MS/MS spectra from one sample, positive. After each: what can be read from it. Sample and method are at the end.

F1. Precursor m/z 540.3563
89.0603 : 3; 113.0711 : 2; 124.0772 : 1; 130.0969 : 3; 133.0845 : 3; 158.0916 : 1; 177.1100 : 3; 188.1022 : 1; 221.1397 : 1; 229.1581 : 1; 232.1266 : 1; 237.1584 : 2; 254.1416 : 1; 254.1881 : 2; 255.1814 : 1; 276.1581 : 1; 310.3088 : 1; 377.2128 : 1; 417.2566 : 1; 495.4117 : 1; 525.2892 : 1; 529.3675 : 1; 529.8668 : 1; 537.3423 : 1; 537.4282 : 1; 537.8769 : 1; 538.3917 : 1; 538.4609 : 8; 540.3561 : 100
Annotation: Low-mass fragments fit 158.0916 C6H12N3O2+, 130.0969 C5H12N3O+, 113.0711 C5H9N2O+. Observed at 7.5 min.

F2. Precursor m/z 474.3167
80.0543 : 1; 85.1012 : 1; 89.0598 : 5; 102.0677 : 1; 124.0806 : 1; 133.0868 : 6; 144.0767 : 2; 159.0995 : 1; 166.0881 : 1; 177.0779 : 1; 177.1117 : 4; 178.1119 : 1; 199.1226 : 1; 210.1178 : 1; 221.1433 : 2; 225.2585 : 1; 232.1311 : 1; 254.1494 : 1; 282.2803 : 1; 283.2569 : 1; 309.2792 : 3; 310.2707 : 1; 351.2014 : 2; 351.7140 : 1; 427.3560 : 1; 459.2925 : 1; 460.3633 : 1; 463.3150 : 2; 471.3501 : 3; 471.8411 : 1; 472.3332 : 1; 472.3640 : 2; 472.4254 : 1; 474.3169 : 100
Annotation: Low-mass fragments fit 144.0767 C5H10N3O2+, 89.0598 C4H9O2+, 85.1012 C6H13+. Observed at 7.5 min.

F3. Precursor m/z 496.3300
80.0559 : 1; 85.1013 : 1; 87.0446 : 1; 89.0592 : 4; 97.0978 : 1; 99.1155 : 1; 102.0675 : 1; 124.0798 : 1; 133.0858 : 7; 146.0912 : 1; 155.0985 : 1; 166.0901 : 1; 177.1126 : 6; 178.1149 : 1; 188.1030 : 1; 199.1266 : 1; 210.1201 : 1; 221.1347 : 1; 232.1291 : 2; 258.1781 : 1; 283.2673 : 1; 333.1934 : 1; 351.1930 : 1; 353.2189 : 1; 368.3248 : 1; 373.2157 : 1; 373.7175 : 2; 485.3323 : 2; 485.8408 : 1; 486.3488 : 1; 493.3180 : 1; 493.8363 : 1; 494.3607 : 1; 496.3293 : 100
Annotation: Low-mass fragments fit 133.0858 C6H13O3+, 89.0592 C4H9O2+, 85.1013 C6H13+. Observed at 7.5 min.

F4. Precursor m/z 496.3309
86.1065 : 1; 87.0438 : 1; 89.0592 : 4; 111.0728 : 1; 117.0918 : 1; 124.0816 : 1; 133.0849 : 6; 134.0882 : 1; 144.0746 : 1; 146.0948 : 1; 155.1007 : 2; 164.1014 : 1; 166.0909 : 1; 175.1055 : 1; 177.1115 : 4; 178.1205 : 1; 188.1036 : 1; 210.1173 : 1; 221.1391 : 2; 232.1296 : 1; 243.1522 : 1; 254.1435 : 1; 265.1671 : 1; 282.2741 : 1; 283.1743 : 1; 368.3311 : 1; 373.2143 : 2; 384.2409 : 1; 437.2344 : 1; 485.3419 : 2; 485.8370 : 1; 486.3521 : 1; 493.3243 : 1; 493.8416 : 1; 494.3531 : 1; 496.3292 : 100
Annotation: Low-mass fragments fit 89.0592 C4H9O2+, 87.0438 C4H7O2+. Observed at 7.5 min.

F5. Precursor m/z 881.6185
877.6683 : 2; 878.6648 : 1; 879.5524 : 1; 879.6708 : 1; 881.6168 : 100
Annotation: Ion formula probably C44H90NaO15+. Another ion of the same compound would help confirm this. Observed at 7.5 min.

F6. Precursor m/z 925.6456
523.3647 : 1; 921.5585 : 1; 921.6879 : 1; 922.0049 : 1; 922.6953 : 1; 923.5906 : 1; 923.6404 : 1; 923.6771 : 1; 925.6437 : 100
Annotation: Ion formula probably C46H94NaO16+. Another ion of the same compound would help confirm this. Observed at 7.6 min.

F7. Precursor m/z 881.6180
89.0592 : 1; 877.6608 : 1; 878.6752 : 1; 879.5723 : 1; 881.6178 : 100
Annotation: Ion formula probably C44H90NaO15+. Another ion of the same compound would help confirm this. Observed at 7.5 min.

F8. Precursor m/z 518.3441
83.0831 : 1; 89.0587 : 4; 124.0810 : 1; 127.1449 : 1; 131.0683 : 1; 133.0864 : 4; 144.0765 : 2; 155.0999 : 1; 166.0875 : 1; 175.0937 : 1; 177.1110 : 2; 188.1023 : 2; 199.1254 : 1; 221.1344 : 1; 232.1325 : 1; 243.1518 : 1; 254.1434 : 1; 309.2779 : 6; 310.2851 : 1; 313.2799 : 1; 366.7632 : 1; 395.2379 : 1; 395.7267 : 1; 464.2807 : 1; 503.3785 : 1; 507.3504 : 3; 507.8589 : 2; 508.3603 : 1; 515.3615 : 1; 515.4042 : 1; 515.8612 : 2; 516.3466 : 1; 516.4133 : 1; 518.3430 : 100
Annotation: Low-mass fragments fit 144.0765 C5H10N3O2+, 133.0864 C6H13O3+. Observed at 7.5 min.
